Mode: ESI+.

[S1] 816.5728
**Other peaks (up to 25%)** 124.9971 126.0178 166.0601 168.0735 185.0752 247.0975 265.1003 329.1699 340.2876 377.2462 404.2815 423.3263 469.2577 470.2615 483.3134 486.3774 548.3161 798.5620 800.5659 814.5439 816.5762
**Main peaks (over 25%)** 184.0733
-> Probably PC 36:3;O2, C44H82NO10P, as [M+H]+. Confidence 0.75. tR 8.2 min.
Fragment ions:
126.0178 = C5H4NO3+
184.0733 = C5H15NO4P+
247.0975 = C14H15O4+
265.1003 = C21H13+
404.2815 = C24H38NO4+
423.3263 = C29H43O2+
469.2577 = C21H42O9P+
486.3774 = C27H52NO6+
798.5620 = C44H81NO9P+ loss of H2O
816.5762 = precursor

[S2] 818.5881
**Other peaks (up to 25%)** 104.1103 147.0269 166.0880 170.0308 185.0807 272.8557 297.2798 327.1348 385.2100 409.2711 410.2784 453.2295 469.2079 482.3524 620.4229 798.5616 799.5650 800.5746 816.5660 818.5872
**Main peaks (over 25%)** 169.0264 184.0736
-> Tentatively the lipid PC 36:2;O2 (C44H84NO10P, [M+H]+). Confidence 0.65. tR 8.7 min.
Fragment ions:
169.0264 = C4H10O5P+
184.0736 = C5H15NO4P+
185.0807 = C9H13O4+
297.2798 = C19H37O2+
327.1348 = C16H24O5P+
409.2711 = C20H42O6P+
818.5872 = precursor

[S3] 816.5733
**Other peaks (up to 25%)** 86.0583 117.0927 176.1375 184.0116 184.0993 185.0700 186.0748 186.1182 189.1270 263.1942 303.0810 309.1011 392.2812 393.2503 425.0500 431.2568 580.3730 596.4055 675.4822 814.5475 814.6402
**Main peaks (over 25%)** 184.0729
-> Probably PC 36:3;O2, C44H82NO10P, as [M+H]+. Confidence 0.75. tR 9.0 min.
Fragment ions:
184.0729 = C5H15NO4P+
189.1270 = C13H17O+
392.2812 = C23H38NO4+
596.4055 = C33H59NO6P+

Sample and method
Species named by the depositors: Porites
Acquired on: maXis
Method: maXis QTOF
Project: Coral Interface Metabolomics
